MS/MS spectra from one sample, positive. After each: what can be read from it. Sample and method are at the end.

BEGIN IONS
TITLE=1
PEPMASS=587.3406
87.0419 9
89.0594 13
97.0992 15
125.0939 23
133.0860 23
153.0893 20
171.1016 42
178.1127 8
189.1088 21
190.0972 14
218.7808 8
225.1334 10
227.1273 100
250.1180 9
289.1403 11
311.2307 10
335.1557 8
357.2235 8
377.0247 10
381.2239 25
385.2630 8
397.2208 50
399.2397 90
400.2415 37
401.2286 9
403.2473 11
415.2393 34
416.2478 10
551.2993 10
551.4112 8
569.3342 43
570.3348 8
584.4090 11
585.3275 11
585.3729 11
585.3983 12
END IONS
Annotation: Best ion formula, uncertain: C30H51O11+. This scan alone may not settle the call. tR 5.4 min.

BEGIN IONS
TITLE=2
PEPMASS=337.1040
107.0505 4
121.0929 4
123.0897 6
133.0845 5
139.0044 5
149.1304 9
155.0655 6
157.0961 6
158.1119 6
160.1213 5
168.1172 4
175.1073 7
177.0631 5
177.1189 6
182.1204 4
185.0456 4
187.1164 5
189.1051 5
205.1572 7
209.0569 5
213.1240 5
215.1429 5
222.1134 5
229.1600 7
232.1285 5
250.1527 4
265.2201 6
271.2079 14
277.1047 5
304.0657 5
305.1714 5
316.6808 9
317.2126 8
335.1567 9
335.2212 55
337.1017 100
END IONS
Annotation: Best ion formula, uncertain: C18H18NaO5+. This scan alone may not settle the call. tR 5.2 min.

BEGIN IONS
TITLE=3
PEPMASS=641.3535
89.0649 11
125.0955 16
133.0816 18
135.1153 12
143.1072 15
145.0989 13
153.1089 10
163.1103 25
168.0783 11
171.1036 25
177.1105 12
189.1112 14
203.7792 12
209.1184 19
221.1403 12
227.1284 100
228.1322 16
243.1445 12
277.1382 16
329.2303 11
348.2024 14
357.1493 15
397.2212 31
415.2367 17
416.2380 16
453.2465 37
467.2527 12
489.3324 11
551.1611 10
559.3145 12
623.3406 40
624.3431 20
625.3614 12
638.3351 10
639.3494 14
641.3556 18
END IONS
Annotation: Best ion formula, uncertain: C33H53O12+. This ion alone may not settle the call. tR 5.4 min.

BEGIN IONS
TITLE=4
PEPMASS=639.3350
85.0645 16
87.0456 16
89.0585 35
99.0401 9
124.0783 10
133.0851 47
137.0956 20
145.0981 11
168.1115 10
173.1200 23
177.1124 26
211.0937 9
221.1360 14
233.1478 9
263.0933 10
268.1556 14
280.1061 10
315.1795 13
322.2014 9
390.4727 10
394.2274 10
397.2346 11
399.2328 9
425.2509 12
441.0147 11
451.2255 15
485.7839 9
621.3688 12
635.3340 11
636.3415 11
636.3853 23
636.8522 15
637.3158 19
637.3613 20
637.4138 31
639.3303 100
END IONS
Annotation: Best ion formula, uncertain: C31H52NaO12+. This scan alone may not settle the call. tR 5.3 min.

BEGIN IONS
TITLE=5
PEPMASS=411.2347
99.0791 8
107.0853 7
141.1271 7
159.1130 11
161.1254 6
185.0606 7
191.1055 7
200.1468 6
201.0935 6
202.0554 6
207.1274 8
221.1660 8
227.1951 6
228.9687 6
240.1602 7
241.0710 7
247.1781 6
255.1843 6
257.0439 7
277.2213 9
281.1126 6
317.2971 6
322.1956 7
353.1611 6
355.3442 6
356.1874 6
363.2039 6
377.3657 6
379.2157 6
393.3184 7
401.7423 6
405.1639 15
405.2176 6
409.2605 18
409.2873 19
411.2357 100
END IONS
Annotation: Ion formula C20H36NaO7+; adduct and structure open. This ion alone may not settle the call. tR 5.3 min.

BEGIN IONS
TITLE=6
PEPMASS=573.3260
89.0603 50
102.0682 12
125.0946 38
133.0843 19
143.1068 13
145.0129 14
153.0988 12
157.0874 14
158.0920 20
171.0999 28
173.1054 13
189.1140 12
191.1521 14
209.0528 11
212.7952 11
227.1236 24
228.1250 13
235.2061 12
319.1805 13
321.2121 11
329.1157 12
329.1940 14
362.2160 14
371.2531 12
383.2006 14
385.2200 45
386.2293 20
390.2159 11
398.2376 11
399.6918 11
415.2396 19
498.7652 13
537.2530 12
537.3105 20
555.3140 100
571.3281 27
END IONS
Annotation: Best ion formula, uncertain: C30H45N4O7+. This scan alone may not settle the call. tR 5.2 min.
Peaks:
- 143.1068: C8H15O2+
- 145.0129: C5H5O5+
- 157.0874: C11H11N+•
- 158.0920: C6H12N3O2+
- 189.1140: C12H15NO+•
- 227.1236: C7H19N2O6+
- 228.1250: C14H16N2O+•
- 319.1805: C21H23N2O+
- 321.2121: C13H29N4O5+
- 329.1940: C17H29O6+
- 362.2160: C17H32NO7+
- 371.2531: C19H35N2O5+
- 383.2006: C27H27O2+ (loss of C3H18N4O5)
- 385.2200: C20H33O7+ (loss of C10H12N4)
- 390.2159: C26H30O3+•
- 555.3140: C30H43N4O6+ (loss of H2O)

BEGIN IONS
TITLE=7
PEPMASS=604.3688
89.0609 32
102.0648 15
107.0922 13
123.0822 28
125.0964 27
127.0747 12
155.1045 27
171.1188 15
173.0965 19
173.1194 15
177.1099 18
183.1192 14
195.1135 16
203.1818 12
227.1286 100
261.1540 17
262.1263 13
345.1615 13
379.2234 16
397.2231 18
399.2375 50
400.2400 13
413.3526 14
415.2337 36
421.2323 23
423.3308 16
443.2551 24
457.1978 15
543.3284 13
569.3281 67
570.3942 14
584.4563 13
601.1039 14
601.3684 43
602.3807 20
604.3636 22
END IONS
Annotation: Best ion formula, uncertain: C30H54NO11+. This ion alone may not settle the call. tR 5.4 min.

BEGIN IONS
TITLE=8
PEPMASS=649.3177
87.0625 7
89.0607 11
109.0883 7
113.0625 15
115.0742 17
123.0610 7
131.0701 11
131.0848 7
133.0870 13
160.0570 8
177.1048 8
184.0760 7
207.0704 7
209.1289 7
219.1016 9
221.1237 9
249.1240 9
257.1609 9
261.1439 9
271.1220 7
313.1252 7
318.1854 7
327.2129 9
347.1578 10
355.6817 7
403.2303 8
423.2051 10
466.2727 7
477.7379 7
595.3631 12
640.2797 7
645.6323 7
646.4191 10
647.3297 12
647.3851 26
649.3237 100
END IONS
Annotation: Small ions: 131.0848 C10H11+, 131.0701 C6H11O3+. Formula: undetermined. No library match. tR 5.2 min.

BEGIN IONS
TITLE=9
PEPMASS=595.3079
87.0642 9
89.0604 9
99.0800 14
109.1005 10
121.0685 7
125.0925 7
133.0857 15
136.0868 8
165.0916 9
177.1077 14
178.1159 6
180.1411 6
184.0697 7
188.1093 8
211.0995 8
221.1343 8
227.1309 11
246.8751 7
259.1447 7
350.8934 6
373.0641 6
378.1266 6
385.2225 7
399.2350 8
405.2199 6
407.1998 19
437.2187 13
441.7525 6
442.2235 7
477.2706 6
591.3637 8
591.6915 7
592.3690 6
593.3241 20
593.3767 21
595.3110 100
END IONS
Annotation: Small ions: 133.0857 C6H13O3+, 109.1005 C8H13+, 99.0800 C6H11O+. Commonly read as 133.0857 (polyethylene glycol unit), though other structures fit. Formula: undetermined. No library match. tR 5.2 min.

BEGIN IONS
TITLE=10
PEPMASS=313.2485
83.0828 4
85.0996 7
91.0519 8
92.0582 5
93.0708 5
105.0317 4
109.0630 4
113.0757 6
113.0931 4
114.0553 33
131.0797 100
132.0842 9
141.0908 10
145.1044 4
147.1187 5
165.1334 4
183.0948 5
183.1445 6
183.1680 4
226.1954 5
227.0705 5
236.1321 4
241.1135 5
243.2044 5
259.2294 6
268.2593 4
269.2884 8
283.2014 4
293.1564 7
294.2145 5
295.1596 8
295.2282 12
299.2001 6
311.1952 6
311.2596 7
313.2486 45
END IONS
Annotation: Best ion formula, uncertain: C17H33N2O3+. Some main peaks are unassigned, so the spectrum may be mixed. tR 5.3 min.

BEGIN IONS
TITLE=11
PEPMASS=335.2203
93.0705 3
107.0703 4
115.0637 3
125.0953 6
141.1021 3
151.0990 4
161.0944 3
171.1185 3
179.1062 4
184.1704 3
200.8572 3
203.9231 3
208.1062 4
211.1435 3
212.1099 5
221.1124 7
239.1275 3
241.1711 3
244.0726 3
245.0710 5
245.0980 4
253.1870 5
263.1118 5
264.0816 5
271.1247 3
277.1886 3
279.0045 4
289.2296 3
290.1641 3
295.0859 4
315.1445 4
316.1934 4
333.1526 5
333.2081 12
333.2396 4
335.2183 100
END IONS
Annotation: Best ion formula, uncertain: C18H32NaO4+. This scan alone may not settle the call. tR 5.2 min.

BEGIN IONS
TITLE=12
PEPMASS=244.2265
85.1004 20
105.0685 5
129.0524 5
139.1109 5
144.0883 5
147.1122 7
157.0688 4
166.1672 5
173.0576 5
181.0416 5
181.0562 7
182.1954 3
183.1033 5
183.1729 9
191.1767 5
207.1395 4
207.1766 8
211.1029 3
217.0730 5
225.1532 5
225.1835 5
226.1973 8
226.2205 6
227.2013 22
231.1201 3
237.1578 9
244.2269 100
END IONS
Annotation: Best ion formula, uncertain: C14H30NO2+. tR 5.2 min.

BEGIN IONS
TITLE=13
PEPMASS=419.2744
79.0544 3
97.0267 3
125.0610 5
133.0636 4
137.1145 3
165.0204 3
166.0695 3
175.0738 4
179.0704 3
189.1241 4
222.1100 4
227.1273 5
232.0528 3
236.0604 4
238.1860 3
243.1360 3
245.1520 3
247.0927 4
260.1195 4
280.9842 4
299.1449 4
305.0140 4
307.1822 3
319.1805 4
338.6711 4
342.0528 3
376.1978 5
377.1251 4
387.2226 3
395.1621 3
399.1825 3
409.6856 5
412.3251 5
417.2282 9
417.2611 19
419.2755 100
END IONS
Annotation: Small ions: 79.0544 C6H7+. Formula: undetermined. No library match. tR 5.3 min.

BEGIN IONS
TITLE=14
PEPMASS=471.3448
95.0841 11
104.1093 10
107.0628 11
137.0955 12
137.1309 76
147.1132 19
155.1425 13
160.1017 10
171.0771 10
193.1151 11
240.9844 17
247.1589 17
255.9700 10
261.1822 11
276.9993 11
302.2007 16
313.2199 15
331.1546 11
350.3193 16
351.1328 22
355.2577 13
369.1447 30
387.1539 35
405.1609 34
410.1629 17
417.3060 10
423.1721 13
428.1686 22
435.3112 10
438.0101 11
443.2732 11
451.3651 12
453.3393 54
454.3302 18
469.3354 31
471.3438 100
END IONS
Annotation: Ion formula C30H47O4+; adduct and structure open. This scan alone may not settle the call. Some main peaks are unassigned, so the spectrum may be mixed. tR 5.4 min.

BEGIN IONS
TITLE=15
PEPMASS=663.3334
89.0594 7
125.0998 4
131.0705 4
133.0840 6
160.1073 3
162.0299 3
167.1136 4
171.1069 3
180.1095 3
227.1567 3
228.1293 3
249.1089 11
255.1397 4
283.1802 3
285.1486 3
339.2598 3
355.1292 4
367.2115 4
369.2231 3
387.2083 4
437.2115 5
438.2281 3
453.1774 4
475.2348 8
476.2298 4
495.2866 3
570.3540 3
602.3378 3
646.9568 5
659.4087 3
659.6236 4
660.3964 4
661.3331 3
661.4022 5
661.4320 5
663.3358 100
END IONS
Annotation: Best ion formula, uncertain: C33H52NaO12+. This scan alone may not settle the call. tR 5.4 min.

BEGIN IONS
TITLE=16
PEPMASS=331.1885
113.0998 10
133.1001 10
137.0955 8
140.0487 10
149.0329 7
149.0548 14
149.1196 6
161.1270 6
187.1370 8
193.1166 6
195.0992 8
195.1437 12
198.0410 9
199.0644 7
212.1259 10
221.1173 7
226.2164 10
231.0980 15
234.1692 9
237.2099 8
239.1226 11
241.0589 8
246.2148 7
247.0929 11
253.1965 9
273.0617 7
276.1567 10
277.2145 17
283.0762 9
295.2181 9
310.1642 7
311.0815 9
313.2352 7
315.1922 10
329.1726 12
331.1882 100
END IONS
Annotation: Best ion formula, uncertain: C20H27O4+. This scan alone may not settle the call. tR 5.2 min.
